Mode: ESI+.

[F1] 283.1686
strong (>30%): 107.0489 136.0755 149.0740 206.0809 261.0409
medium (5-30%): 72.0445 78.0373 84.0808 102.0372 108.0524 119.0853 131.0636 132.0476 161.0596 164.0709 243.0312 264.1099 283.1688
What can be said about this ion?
Low-mass fragments fit 119.0853 C9H11+, 107.0489 C7H7O+, 84.0808 C5H10N+, 72.0445 C3H6NO+. Commonly read as 84.0808 (lysine or pipecolate immonium), though other structures fit. Retention time: 194 s.

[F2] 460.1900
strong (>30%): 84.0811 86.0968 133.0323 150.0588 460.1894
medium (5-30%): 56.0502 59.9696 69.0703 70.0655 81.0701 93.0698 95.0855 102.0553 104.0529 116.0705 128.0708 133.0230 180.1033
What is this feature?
Low-mass fragments fit 128.0708 C6H10NO2+, 116.0705 C5H10NO2+, 102.0553 C4H8NO2+, 95.0855 C7H11+, 93.0698 C7H9+, 86.0968 C5H12N+, 84.0811 C5H10N+, 81.0701 C6H9+, 70.0655 C4H8N+, 69.0703 C5H9+. Commonly read as 86.0968 (leucine or isoleucine immonium), 84.0811 (lysine or pipecolate immonium), 70.0655 (proline immonium), though other structures fit. Ranked ion formulas (unconfirmed): C23H30N3O5S+ 0.19. Retention time: 205 s.

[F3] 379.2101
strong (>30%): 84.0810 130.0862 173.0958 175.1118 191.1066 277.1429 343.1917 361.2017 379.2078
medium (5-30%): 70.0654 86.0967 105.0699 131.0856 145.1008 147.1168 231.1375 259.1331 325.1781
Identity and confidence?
Precursor loses 3 H2O to 325.1781. Low-mass fragments fit 147.1168 C11H15+, 145.1008 C11H13+, 131.0856 C10H11+, 130.0862 C6H12NO2+, 105.0699 C8H9+, 86.0967 C5H12N+, 84.0810 C5H10N+, 70.0654 C4H8N+. Commonly read as 86.0967 (leucine or isoleucine immonium), 84.0810 (lysine or pipecolate immonium), though other structures fit. Retention time: 206 s.

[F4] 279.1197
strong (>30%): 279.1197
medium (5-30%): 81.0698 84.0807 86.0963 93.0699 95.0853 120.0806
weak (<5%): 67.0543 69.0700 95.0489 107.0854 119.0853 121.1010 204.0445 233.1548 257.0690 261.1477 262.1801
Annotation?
Low-mass fragments fit 121.1010 C9H13+, 120.0806 C8H10N+, 119.0853 C9H11+, 107.0854 C8H11+, 95.0853 C7H11+, 95.0489 C6H7O+, 93.0699 C7H9+, 86.0963 C5H12N+, 84.0807 C5H10N+, 81.0698 C6H9+, 69.0700 C5H9+, 67.0543 C5H7+. Commonly read as 120.0806 (phenylalanine immonium), 86.0963 (leucine or isoleucine immonium), 84.0807 (lysine or pipecolate immonium), though other structures fit. Retention time: 207 s.

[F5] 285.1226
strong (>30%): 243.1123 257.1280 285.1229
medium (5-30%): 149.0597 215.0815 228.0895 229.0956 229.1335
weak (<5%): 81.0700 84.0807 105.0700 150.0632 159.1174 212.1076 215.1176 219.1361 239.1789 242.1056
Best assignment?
Ion formula C16H17N2O3+; adduct and structure open. A better scan would help confirm this. Estimated probability 0.95. Retention time: 215 s.
Peak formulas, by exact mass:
81.0700: C6H9+
84.0807: C5H10N+
105.0700: C8H9+
149.0597: C9H9O2+
159.1174: C12H15+
212.1076: C14H14NO+ (loss of C2H3NO2)
215.0815: C12H11N2O2+ (loss of C4H6O)
215.1176: C13H15N2O+ (loss of C3H2O2)
228.0895: C13H12N2O2+•
229.1335: C14H17N2O+ (loss of C2O2)
243.1123: C14H15N2O2+ (loss of C2H2O)
257.1280: C15H17N2O2+ (loss of CO)
285.1229: C16H17N2O3+ (precursor)

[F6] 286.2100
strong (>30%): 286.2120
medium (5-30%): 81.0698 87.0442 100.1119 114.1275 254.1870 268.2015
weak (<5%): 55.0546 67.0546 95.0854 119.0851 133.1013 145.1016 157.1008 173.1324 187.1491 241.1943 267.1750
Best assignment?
Low-mass fragments fit 114.1275 C7H16N+, 100.1119 C6H14N+, 81.0698 C6H9+, 67.0546 C5H7+, 55.0546 C4H7+. Retention time: 222 s.

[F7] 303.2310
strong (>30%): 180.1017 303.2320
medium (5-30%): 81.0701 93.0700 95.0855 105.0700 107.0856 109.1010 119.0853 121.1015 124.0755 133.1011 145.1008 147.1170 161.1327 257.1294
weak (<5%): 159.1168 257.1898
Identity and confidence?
Ion formula probably C20H31O2+. A better scan would help confirm this. Much of the strong signal is not assigned to this ion. Retention time: 223 s.

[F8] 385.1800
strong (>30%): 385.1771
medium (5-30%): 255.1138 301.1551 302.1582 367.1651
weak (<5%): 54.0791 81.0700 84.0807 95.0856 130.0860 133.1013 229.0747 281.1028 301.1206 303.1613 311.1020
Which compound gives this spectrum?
Low-mass fragments fit 133.1013 C10H13+, 130.0860 C6H12NO2+, 95.0856 C7H11+, 84.0807 C5H10N+, 81.0700 C6H9+. Commonly read as 84.0807 (lysine or pipecolate immonium), though other structures fit. Retention time: 225 s.

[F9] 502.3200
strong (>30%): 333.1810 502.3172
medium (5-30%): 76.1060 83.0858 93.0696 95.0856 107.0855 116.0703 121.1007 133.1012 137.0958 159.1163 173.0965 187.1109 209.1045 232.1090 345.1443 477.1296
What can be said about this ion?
Low-mass fragments fit 159.1163 C12H15+, 137.0958 C9H13O+, 133.1012 C10H13+, 121.1007 C9H13+, 116.0703 C5H10NO2+, 107.0855 C8H11+, 95.0856 C7H11+, 93.0696 C7H9+, 83.0858 C6H11+. Retention time: 226 s.

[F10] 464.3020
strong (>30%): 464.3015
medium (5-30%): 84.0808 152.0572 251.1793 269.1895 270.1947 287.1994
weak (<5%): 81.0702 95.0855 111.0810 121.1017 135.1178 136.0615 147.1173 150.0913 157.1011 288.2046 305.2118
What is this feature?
Low-mass fragments fit 157.1011 C12H13+, 150.0913 C9H12NO+, 147.1173 C11H15+, 136.0615 C5H6N5+, 121.1017 C9H13+, 111.0810 C7H11O+, 95.0855 C7H11+, 84.0808 C5H10N+, 81.0702 C6H9+. Commonly read as 84.0808 (lysine or pipecolate immonium), though other structures fit. Retention time: 237 s.

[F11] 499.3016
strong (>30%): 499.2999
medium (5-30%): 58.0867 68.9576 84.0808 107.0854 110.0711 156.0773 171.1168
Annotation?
Low-mass fragments fit 171.1168 C13H15+, 110.0711 C5H8N3+, 107.0854 C8H11+, 84.0808 C5H10N+. Commonly read as 110.0711 (histidine immonium), 84.0808 (lysine or pipecolate immonium), though other structures fit. Ranked ion formulas (unconfirmed): C26H39N6O4+ 0.08. Retention time: 239 s.

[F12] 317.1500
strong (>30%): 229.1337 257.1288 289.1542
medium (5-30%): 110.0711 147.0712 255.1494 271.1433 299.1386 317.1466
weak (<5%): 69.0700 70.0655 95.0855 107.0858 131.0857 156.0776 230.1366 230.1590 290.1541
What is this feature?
Likely formula C17H20N2O4 ([M+H]+, ion C17H21N2O4+). Likely class: Tetrapyrroles and derivatives. Estimated probability 0.82. Retention time: 255 s.
Candidates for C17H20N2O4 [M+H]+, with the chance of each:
CCC1=C(C)C(=O)NC1=Cc1[nH]c(C=O)c(CCC(=O)O)c1C (in silico) 0.11
CCC1=C(C)C(=Cc2[nH]c(C=O)c(CCC(=O)O)c2C)NC1=O (in silico) 0.05
other 0.84
Peak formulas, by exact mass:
229.1337: C14H17N2O+ (loss of C3H4O3)
255.1494: C16H19N2O+ (loss of CH2O3)
257.1288: C15H17N2O2+ (loss of C2H4O2)
271.1433: C16H19N2O2+ (loss of CH2O2)
289.1542: C16H21N2O3+ (loss of CO)
299.1386: C17H19N2O3+ (loss of H2O)
317.1466: C17H21N2O4+ (precursor)

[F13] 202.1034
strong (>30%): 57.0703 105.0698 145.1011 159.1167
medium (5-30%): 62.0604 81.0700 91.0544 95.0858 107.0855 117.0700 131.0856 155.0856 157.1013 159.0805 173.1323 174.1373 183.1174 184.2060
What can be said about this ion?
Low-mass fragments fit 62.0604 C2H8NO+. Retention time: 258 s.

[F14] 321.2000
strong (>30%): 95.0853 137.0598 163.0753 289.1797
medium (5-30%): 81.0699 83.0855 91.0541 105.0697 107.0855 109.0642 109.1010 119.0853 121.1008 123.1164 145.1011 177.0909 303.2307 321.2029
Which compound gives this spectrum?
Low-mass fragments fit 145.1011 C11H13+, 123.1164 C9H15+, 121.1008 C9H13+, 119.0853 C9H11+, 109.1010 C8H13+, 107.0855 C8H11+, 105.0697 C8H9+, 95.0853 C7H11+, 91.0541 C7H7+, 83.0855 C6H11+, 81.0699 C6H9+. Commonly read as 91.0541 (benzyl or tropylium), though other structures fit. Retention time: 269 s.

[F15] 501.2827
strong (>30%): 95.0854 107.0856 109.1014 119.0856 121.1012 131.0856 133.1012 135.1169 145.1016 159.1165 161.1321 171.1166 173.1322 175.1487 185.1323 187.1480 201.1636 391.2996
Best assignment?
Ion formula probably C27H42NaO7+. This ion alone may not settle the call. Estimated probability 0.63. Retention time: 271 s.
Peak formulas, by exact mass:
95.0854: C7H11+
107.0856: C8H11+
109.1014: C8H13+
119.0856: C9H11+
121.1012: C9H13+
131.0856: C10H11+
133.1012: C10H13+
135.1169: C10H15+
145.1016: C11H13+
159.1165: C12H15+
161.1321: C12H17+
171.1166: C13H15+
173.1322: C13H17+
175.1487: C13H19+
185.1323: C14H17+
187.1480: C14H19+
201.1636: C15H21+

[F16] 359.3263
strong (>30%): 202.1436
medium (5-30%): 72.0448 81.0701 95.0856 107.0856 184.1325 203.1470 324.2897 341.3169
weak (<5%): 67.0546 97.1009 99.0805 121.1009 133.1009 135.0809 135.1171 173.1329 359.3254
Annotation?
Likely formula C20H42N2O3 ([M+H]+, ion C20H43N2O3+). A better scan would help confirm this. Estimated probability 0.91. Retention time: 282 s.
Candidates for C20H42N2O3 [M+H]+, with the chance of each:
NCCCCNC(=O)CCCCCCCCC(O)CCCCCCO (in silico) 0.08
NCCCCNC(=O)CCCCCCCC(O)CCCCCCCO (in silico) 0.07
other 0.85
Peak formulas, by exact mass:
72.0448: C3H6NO+
81.0701: C6H9+
95.0856: C7H11+
107.0856: C8H11+
121.1009: C9H13+
184.1325: C10H18NO2+
202.1436: C10H20NO3+
324.2897: C20H38NO2+ (loss of H2O + NH3)
341.3169: C20H41N2O2+ (loss of H2O)
359.3254: C20H43N2O3+ (precursor)

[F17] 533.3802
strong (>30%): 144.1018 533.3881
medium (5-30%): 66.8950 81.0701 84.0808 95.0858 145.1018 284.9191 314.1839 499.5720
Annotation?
Low-mass fragments fit 144.1018 C7H14NO2+, 95.0858 C7H11+, 84.0808 C5H10N+, 81.0701 C6H9+. Commonly read as 84.0808 (lysine or pipecolate immonium), though other structures fit. Retention time: 286 s.

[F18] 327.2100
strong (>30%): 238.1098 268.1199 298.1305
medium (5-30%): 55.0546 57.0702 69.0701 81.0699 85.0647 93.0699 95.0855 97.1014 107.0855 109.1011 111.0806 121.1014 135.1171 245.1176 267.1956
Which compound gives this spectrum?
Low-mass fragments fit 135.1171 C10H15+, 121.1014 C9H13+, 111.0806 C7H11O+, 109.1011 C8H13+, 107.0855 C8H11+, 97.1014 C7H13+, 95.0855 C7H11+, 93.0699 C7H9+, 85.0647 C5H9O+, 81.0699 C6H9+, 69.0701 C5H9+, 57.0702 C4H9+, 55.0546 C4H7+. Retention time: 289 s.

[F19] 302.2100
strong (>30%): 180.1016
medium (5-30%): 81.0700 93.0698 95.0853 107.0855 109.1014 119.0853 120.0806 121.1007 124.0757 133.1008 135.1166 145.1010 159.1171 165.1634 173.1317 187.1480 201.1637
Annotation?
Ion formula probably C19H28NO2+. Estimated probability 0.59. Retention time: 307 s.
Peak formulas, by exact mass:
81.0700: C6H9+
93.0698: C7H9+
95.0853: C7H11+
107.0855: C8H11+
109.1014: C8H13+
119.0853: C9H11+
120.0806: C8H10N+
121.1007: C9H13+
124.0757: C7H10NO+
133.1008: C10H13+
135.1166: C10H15+
145.1010: C11H13+
159.1171: C12H15+
165.1634: C12H21+
173.1317: C13H17+
180.1016: C10H14NO2+
187.1480: C14H19+
201.1637: C15H21+

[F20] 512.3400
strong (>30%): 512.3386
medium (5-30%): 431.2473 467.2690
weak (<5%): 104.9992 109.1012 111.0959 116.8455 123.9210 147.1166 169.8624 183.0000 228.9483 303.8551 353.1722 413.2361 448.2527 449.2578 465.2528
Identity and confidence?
Low-mass fragments fit 147.1166 C11H15+, 109.1012 C8H13+. Retention time: 313 s.

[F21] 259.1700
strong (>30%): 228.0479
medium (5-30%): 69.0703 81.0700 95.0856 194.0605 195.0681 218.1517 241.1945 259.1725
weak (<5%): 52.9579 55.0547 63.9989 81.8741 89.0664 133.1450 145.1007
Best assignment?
Low-mass fragments fit 95.0856 C7H11+, 81.0700 C6H9+, 69.0703 C5H9+. Retention time: 336 s.

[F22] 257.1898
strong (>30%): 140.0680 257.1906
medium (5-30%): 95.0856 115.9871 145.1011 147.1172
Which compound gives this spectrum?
Ion formula C18H25O+; adduct and structure open. A better scan would help confirm this. Much of the strong signal is not assigned to this ion. Retention time: 338 s.

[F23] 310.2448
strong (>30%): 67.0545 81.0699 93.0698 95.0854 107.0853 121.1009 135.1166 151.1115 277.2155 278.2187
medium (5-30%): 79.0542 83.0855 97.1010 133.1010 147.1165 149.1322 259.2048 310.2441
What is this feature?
Ion formula probably C19H33O3+. The selected precursor is its M+1 isotope peak. Estimated probability 0.64. Retention time: 350 s.

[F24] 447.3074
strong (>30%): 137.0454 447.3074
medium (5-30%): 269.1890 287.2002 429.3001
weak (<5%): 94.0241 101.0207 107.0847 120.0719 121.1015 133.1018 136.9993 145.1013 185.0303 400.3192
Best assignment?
Low-mass fragments fit 145.1013 C11H13+, 137.0454 C5H5N4O+, 121.1015 C9H13+. Retention time: 354 s.

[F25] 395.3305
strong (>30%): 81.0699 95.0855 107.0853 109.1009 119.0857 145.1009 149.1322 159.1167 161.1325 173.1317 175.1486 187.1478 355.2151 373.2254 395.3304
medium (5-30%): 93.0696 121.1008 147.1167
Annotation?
Ion formula C28H43O+; adduct and structure open. Estimated probability 0.97. Retention time: 358 s.
Peak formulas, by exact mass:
81.0699: C6H9+
93.0696: C7H9+
95.0855: C7H11+
107.0853: C8H11+
109.1009: C8H13+
119.0857: C9H11+
121.1008: C9H13+
145.1009: C11H13+
147.1167: C11H15+
149.1322: C11H17+
159.1167: C12H15+
161.1325: C12H17+
173.1317: C13H17+
175.1486: C13H19+
187.1478: C14H19+
395.3304: C28H43O+ (precursor)

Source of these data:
Species: Mus musculus
MS platform: Q Exactive
Latitude and longitude as deposited: 42.06 N, 87.67 W
Strain: C57BL/6N
Sleep: sleep deprivation
Extract: methanol-water (1:1)
Method: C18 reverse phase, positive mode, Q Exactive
Material: stool
Treatment: MV
Time: post stress
Data set: ONR Primary - Stool
Repository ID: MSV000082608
